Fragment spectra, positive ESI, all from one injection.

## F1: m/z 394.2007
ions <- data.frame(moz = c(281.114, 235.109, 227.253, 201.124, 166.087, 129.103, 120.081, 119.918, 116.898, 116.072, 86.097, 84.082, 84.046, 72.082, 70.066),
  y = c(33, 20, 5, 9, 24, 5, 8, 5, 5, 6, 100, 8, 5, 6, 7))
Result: By mass alone: 116.072 C5H10NO2+, 86.097 C5H12N+, 84.082 C5H10N+, 72.082 C4H10N+, 70.066 C4H8N+. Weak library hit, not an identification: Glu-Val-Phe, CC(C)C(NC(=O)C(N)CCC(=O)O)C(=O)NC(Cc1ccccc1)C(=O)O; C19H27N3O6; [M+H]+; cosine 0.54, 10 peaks. It comes off at 17.7 min.

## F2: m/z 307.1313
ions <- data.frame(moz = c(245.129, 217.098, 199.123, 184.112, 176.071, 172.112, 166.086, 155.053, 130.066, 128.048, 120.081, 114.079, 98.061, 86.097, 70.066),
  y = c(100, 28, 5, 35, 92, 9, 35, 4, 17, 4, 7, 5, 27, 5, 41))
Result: By mass alone: 70.066 C4H8N+. It comes off at 17.7 min.

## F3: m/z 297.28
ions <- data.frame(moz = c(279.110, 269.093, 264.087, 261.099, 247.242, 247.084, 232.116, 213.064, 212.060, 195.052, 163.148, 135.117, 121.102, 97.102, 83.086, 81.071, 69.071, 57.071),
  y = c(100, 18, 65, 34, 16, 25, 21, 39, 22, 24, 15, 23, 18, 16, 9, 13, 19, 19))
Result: By mass alone: 97.102 C7H13+, 83.086 C6H11+, 81.071 C6H9+, 69.071 C5H9+, 57.071 C4H9+. It comes off at 17.7 min.

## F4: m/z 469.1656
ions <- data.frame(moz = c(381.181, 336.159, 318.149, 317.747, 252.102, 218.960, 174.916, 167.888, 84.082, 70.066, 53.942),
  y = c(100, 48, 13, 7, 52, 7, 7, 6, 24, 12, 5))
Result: By mass alone: 84.082 C5H10N+, 70.066 C4H8N+. It comes off at 17.8 min.

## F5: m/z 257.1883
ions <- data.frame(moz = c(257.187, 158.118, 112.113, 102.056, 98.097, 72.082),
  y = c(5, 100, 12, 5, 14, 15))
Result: By mass alone: 112.113 C7H14N+, 98.097 C6H12N+, 72.082 C4H10N+. It comes off at 17.8 min.

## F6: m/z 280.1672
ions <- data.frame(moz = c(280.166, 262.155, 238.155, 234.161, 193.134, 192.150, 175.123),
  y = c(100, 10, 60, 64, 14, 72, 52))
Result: Not annotated. It comes off at 18.0 min.

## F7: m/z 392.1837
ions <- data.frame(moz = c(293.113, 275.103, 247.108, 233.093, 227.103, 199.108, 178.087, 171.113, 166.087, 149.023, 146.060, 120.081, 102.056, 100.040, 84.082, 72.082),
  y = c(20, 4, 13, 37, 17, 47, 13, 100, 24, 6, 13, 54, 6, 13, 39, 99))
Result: By mass alone: 102.056 C4H8NO2+, 100.040 C4H6NO2+, 84.082 C5H10N+, 72.082 C4H10N+. It comes off at 18.0 min.

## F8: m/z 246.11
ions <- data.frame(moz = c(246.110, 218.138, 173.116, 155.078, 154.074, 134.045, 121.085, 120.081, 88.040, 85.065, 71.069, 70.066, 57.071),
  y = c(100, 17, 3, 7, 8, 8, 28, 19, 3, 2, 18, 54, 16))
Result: By mass alone: 121.085 C5H13O3+, 88.040 C3H6NO2+, 70.066 C4H8N+, 57.071 C4H9+. It comes off at 18.1 min.

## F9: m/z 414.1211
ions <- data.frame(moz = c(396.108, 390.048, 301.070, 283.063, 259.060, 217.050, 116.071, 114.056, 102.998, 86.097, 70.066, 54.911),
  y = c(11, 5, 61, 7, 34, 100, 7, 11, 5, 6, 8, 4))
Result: By mass alone: 116.071 C5H10NO2+, 114.056 C5H8NO2+, 86.097 C5H12N+, 70.066 C4H8N+. It comes off at 18.1 min.

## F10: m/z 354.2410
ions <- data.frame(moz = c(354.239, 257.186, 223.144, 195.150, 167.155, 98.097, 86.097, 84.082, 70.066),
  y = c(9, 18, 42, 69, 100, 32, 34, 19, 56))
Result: By mass alone: 98.097 C6H12N+, 86.097 C5H12N+, 84.082 C5H10N+, 70.066 C4H8N+. It comes off at 18.1 min.

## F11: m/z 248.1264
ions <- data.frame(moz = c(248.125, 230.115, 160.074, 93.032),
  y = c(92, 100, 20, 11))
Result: Unknown. It comes off at 18.2 min.

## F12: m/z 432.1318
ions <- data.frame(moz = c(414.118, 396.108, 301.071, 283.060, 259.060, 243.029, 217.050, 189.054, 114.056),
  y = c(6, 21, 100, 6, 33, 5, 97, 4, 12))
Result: Unknown. It comes off at 18.2 min.

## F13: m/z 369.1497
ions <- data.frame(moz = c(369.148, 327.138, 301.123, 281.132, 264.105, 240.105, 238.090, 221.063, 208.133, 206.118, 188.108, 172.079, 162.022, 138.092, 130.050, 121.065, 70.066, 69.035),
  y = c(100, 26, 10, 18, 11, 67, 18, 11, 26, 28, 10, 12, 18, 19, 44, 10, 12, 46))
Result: By mass alone: 70.066 C4H8N+. It comes off at 18.2 min.

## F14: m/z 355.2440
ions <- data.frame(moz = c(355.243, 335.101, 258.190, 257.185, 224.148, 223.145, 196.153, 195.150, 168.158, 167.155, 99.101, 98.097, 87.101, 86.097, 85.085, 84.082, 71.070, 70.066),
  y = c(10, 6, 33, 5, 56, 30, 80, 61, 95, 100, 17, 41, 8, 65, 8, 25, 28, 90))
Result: Ion C18H32N3O4+, likely [M+H]+ of C18H31N3O4; structure open. What was isolated is the M+1 isotope of that ion. It comes off at 18.2 min.

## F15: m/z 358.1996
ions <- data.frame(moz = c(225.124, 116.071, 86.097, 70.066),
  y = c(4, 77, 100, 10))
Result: By mass alone: 116.071 C5H10NO2+, 86.097 C5H12N+, 70.066 C4H8N+. It comes off at 18.3 min.

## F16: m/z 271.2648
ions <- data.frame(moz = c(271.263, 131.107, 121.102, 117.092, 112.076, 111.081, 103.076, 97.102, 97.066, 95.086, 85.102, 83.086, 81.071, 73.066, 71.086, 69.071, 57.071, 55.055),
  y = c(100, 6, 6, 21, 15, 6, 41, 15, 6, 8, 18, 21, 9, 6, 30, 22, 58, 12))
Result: By mass alone: 97.102 C7H13+, 85.102 C6H13+, 83.086 C6H11+, 71.086 C5H11+, 69.071 C5H9+, 57.071 C4H9+, 55.055 C4H7+. It comes off at 18.4 min.

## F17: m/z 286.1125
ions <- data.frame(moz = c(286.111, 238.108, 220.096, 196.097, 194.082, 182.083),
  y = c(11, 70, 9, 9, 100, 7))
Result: No confident match or formula. It comes off at 18.4 min.

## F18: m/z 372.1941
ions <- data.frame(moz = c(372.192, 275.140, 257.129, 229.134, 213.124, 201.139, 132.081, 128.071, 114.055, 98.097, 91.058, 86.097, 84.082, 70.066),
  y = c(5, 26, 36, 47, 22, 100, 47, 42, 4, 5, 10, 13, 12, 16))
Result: By mass alone: 86.097 C5H12N+, 84.082 C5H10N+, 70.066 C4H8N+. It comes off at 18.4 min.

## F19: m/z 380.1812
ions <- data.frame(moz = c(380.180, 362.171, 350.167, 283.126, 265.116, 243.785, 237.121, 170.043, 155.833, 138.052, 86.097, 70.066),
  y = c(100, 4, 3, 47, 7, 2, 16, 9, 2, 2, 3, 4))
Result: By mass alone: 86.097 C5H12N+, 70.066 C4H8N+. It comes off at 18.4 min.

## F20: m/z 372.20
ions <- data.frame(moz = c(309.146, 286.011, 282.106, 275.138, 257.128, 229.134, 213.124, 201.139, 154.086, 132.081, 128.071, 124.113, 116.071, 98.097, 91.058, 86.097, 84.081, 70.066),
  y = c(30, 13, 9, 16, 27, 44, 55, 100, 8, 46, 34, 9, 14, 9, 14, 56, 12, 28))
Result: By mass alone: 116.071 C5H10NO2+, 98.097 C6H12N+, 86.097 C5H12N+, 84.081 C5H10N+, 70.066 C4H8N+. It comes off at 18.6 min.

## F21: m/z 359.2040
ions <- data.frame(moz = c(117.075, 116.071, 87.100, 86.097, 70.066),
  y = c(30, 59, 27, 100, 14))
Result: Ion C16H28N3O6+, likely [M+H]+ of C16H27N3O6; structure open. Likely class: Carboxylic acids and derivatives. What was isolated is the M+1 isotope of that ion. It comes off at 18.6 min.

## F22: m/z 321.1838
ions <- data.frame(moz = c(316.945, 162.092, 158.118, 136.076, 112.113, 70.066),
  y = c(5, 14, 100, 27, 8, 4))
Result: By mass alone: 112.113 C7H14N+. It comes off at 18.7 min.

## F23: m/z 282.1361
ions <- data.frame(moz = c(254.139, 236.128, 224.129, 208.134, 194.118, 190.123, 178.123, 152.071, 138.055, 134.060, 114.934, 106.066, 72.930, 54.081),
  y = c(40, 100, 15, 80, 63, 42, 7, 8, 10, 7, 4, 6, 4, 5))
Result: By mass alone: 106.066 C7H8N+. It comes off at 18.8 min.

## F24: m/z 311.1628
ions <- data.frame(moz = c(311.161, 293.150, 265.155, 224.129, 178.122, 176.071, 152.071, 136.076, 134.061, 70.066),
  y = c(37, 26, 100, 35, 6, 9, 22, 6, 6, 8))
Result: By mass alone: 70.066 C4H8N+. It comes off at 18.8 min.

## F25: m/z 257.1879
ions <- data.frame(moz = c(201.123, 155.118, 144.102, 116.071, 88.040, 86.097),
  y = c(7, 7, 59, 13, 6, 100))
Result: By mass alone: 116.071 C5H10NO2+, 88.040 C3H6NO2+, 86.097 C5H12N+. It comes off at 18.8 min.

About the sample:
Source: Streptomyces coelicolor
MS platform: Diones UltiMate 3000
Preparation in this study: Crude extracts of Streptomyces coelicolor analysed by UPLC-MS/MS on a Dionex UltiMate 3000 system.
Project: Streptomyces data August 2019
